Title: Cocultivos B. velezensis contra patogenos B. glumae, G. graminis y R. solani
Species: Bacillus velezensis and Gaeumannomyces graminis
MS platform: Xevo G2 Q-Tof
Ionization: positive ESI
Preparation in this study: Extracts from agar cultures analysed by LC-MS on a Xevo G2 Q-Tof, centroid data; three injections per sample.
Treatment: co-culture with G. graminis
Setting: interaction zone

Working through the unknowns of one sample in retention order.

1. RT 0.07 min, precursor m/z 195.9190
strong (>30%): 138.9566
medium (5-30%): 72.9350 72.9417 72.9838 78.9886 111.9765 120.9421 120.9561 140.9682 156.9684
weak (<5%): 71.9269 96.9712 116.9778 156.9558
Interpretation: Likely inorganic or metal-containing ion. Estimated probability 0.80.

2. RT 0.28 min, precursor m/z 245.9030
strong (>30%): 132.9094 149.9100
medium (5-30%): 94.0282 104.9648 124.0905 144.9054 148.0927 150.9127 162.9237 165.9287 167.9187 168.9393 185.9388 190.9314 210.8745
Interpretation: Likely inorganic or metal-containing ion. Estimated probability 0.80.

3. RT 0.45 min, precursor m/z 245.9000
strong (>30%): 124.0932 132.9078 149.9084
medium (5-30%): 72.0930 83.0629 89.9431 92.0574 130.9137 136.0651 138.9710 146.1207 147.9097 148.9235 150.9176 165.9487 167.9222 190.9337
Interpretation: Likely inorganic or metal-containing ion. Estimated probability 0.80.

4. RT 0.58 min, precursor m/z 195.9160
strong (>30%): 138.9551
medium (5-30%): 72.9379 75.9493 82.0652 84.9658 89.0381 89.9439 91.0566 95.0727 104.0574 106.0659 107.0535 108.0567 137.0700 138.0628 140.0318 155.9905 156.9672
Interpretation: Likely inorganic or metal-containing ion. A better scan would help confirm this. Estimated probability 0.78.

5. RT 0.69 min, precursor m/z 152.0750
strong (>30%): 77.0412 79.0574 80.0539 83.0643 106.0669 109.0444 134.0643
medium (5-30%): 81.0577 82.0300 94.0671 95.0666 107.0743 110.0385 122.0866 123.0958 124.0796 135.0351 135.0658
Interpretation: Neutral losses: H2O to 134.0643, CO to 124.0796, C2H5NO2 to 77.0412.

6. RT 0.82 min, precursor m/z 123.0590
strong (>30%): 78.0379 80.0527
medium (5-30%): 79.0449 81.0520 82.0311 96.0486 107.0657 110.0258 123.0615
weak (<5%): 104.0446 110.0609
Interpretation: Neutral losses: HNCO to 80.0527, CH3NO to 78.0379.

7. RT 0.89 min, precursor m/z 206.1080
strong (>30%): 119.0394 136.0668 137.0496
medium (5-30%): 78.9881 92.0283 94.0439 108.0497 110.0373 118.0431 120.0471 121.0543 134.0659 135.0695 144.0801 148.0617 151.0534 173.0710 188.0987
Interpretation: Ion C9H12N5O+, likely [M+H]+ of C9H11N5O; structure open. Some main peaks are unassigned, so the spectrum may be mixed.

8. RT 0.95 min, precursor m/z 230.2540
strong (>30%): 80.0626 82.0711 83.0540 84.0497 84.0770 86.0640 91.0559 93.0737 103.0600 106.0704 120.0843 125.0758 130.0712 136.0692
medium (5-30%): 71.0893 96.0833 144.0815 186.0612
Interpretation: Unknown.

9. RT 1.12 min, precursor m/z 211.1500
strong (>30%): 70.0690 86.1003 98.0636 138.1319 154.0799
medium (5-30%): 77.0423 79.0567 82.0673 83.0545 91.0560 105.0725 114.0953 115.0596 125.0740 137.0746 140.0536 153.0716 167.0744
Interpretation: Ion formula probably C16H19+. This spectrum alone may not be enough to confirm it. Some main peaks are unassigned, so the spectrum may be mixed.

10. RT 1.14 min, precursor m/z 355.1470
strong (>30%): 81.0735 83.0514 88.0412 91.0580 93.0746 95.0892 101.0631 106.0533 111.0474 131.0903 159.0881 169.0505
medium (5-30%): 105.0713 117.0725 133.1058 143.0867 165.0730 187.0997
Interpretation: Small ions: 143.0867 C11H11+, 105.0713 C8H9+.

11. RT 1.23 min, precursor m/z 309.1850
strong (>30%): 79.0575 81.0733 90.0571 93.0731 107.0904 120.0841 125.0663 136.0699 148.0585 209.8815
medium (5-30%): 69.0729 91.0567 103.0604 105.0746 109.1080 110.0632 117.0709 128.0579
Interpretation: Small ions: 117.0709 C9H9+.

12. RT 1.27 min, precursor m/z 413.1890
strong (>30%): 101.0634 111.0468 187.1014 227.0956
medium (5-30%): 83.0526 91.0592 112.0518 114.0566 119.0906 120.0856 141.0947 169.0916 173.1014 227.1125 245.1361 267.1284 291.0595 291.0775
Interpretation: Neutral losses: C6H10O4 to 267.1284.

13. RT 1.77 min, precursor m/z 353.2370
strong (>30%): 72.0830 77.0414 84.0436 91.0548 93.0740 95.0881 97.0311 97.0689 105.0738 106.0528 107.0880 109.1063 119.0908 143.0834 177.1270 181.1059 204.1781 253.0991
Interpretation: Small ions: 91.0548 C7H7+. Possible markers: 91.0548 (benzyl or tropylium).

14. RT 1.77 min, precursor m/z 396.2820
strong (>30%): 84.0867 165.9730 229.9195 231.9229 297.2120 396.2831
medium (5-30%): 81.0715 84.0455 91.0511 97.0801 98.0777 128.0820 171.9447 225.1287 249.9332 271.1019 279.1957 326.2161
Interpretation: Small ions: 128.0820 C5H10N3O+, 84.0455 C4H6NO+. Possible markers: 84.0455 (glutamate or glutamine fragment).

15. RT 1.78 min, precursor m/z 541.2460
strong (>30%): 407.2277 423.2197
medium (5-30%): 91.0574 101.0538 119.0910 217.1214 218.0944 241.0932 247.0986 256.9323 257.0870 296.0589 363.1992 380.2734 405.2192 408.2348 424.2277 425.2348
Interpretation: Ion formula probably C28H38NaO9+.

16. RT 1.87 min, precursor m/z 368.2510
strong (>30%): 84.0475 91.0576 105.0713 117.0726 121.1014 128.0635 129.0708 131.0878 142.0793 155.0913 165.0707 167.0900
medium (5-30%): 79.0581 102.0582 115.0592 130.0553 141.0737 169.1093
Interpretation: Small ions: 129.0708 C10H9+, 121.1014 C9H13+, 105.0713 C8H9+.

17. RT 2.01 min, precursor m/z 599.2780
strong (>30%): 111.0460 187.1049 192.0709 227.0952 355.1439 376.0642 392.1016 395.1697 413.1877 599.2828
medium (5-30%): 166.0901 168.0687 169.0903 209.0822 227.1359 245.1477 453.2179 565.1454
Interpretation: Neutral losses: C6H10O4 to 453.2179.

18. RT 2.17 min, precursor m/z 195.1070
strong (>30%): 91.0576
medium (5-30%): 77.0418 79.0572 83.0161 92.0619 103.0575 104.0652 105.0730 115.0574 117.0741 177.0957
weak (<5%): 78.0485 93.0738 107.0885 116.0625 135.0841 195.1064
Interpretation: Ranked ion formulas (unconfirmed): C8H19O3S+ (score 0.31, explains 44%).

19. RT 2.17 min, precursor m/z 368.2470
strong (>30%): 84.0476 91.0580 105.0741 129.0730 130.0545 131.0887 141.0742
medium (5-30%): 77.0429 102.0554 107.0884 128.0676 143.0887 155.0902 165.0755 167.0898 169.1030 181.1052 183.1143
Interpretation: Ion formula probably C20H34NO5+. A better scan would help confirm this. Some main peaks are unassigned, so the spectrum may be mixed.

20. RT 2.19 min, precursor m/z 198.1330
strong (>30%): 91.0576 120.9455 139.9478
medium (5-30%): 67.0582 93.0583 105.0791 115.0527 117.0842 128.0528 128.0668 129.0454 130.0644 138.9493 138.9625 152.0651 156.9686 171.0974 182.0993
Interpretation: Ion formula probably C11H20NS+. Some main peaks are unassigned, so the spectrum may be mixed.

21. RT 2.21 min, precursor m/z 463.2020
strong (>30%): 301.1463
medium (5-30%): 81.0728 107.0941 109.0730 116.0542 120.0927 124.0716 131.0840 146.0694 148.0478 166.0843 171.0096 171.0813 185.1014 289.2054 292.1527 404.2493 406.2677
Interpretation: Neutral losses: C6H10O5 to 301.1463.

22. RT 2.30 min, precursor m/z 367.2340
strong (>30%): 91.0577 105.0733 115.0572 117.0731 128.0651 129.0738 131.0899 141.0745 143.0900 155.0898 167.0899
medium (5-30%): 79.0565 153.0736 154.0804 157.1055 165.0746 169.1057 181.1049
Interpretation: Ranked ion formulas (unconfirmed): C21H35O3S+ (score 0.09, explains 69%).

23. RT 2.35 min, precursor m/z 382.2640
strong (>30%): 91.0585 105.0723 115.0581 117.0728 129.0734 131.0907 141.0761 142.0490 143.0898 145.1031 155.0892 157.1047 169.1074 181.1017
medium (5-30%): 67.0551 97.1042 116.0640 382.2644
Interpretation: Small ions: 67.0551 C5H7+.

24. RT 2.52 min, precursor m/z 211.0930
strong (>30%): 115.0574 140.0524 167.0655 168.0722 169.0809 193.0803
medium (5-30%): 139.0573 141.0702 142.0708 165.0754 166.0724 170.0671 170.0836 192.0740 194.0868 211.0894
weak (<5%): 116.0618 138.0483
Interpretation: Neutral losses: C2H2O to 169.0809.

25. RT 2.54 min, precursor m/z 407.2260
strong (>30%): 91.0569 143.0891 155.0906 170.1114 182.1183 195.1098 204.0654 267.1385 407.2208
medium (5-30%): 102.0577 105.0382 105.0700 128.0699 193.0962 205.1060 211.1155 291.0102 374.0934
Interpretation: Small ions: 105.0700 C8H9+.
